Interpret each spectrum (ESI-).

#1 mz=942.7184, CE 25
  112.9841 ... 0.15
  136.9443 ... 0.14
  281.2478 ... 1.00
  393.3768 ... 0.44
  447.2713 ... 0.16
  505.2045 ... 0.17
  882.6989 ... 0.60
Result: Ion C53H101NO10P-, likely [M+HCOO]- of C52H100NO8P; structure open. Observed at 830 s.

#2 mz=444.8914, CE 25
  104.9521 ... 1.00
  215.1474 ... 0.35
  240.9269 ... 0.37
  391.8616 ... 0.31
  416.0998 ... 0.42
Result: Reads as inorganic or metal-containing ion. Estimated probability 0.65. Observed at 822 s.

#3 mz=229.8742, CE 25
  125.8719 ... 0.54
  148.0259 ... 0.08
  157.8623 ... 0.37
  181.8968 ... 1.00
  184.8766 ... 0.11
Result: Reads as inorganic or metal-containing ion. Estimated probability 0.80. Observed at 768 s.

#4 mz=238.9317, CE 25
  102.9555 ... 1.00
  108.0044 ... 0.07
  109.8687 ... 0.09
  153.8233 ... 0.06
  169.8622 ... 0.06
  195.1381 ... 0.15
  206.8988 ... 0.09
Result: Reads as inorganic or metal-containing ion. Estimated probability 0.65. Observed at 669 s.

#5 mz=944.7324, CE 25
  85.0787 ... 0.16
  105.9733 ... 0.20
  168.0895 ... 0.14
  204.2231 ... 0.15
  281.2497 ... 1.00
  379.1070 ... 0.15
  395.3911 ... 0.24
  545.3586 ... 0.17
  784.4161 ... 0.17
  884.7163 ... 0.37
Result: The ion is C53H103NO10P-. Observed at 897 s.

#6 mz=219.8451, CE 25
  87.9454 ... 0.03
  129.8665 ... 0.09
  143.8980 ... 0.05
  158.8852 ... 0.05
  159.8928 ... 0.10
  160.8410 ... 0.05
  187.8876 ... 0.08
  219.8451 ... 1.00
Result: Reads as inorganic or metal-containing ion. Estimated probability 0.80. Observed at 630 s.

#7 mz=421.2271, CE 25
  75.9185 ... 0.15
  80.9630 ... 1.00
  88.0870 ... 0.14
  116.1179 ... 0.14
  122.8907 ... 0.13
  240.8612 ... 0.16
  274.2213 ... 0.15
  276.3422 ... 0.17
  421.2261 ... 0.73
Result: Ion formula probably C20H37O7S-. A better scan would help confirm this. Some main peaks are unassigned, so the spectrum may be mixed. Observed at 1078 s.

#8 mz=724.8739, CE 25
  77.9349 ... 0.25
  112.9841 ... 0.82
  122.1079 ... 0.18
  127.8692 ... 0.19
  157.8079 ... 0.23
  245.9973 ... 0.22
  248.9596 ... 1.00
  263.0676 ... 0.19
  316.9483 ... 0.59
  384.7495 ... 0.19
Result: Likely salt cluster ion: C11H7O18F6Na8-. A better scan would help confirm this. Estimated probability 0.85. Observed at 799 s.

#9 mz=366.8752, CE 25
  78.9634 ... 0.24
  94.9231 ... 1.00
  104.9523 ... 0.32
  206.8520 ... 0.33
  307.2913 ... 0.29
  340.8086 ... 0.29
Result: Reads as inorganic or metal-containing ion. Estimated probability 0.65. Observed at 986 s.

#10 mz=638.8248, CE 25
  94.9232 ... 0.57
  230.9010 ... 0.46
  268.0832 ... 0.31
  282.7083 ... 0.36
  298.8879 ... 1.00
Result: Reads as inorganic or metal-containing ion. Estimated probability 0.65. Observed at 991 s.

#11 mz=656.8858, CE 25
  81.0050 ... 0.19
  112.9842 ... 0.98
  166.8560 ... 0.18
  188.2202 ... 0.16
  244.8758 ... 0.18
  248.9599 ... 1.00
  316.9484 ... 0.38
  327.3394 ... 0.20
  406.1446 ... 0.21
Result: Likely salt cluster ion: C10O10F15Na4-. Estimated probability 0.60. Observed at 665 s.

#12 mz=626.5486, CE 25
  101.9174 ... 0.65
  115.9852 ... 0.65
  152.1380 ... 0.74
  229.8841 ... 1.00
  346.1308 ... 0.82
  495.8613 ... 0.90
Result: Reads as inorganic or metal-containing ion. Estimated probability 0.65. Observed at 672 s.

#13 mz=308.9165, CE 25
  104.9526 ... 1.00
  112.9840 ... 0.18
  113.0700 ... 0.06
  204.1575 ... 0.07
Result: Reads as inorganic or metal-containing ion. Estimated probability 0.65. Observed at 975 s.

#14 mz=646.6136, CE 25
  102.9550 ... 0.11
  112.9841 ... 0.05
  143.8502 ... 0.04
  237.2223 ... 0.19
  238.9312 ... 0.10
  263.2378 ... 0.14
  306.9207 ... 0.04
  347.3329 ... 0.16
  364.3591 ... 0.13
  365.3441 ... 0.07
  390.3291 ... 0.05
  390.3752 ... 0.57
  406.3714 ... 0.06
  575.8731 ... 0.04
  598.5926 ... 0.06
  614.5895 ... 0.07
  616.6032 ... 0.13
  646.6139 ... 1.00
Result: The ion is C42H80NO3-. Observed at 778 s.

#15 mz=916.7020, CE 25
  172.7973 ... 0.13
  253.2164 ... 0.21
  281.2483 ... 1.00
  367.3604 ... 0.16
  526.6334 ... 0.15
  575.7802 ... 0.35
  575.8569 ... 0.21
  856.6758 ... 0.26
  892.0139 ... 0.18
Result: Probably PC 42:1, C50H98NO8P, as [M+HCOO]-. Observed at 839 s.

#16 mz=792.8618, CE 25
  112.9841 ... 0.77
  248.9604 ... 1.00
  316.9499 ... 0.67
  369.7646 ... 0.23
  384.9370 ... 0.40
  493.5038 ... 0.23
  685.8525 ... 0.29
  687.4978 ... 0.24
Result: Likely salt cluster ion: C12H8O20F6Na9-. Estimated probability 0.64. Observed at 822 s.

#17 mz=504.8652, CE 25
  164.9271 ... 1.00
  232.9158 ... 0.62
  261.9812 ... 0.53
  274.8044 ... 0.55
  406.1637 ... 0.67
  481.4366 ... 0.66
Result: Reads as inorganic or metal-containing ion. Estimated probability 0.65. Observed at 918 s.

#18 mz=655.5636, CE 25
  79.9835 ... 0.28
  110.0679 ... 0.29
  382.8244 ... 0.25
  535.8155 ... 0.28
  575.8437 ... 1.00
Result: Reads as inorganic or metal-containing ion. Estimated probability 0.65. Observed at 716 s.

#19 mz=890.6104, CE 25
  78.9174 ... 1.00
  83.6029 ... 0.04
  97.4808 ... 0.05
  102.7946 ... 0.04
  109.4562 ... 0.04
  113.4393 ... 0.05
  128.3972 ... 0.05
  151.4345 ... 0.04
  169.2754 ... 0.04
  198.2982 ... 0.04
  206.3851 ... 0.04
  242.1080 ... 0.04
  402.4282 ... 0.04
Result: Ion formula probably C47H89NO12P-. This ion alone may not settle the call. Some main peaks are unassigned, so the spectrum may be mixed. Observed at 738 s.

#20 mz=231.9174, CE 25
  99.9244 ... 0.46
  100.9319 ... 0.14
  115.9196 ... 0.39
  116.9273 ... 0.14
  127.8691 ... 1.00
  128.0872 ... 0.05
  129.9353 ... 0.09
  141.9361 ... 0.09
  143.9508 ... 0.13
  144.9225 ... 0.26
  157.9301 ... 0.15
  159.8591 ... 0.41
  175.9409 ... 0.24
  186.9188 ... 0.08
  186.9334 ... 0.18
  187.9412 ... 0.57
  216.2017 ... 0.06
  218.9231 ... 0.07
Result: Reads as inorganic or metal-containing ion. Estimated probability 0.80. The spectrum may be mixed. Observed at 1120 s.

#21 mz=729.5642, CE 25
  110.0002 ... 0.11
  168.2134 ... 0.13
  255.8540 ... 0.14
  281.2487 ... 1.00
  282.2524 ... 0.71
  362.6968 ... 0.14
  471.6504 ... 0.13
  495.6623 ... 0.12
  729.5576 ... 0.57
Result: The ion is C41H79NO7P-. What was isolated is the M+1 isotope of that ion. Observed at 706 s.

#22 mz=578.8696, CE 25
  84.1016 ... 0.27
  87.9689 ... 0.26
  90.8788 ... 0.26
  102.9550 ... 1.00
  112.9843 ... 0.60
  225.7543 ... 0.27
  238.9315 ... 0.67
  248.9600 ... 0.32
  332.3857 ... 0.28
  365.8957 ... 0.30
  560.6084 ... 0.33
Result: Reads as inorganic or metal-containing ion. Estimated probability 0.65. Observed at 666 s.

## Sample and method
Sample origin: Homo sapiens
Instrument: Thermo Q Exactive Orbitrap
Run details: blank injection
Strain: RCC4
Genotype: control shRNA (shNC)
Extract: methanol-chloroform lipid extraction
Medium: DMEM with 10% fetal bovine serum
Material: renal cancer cells
Method: negative ion mode
Title: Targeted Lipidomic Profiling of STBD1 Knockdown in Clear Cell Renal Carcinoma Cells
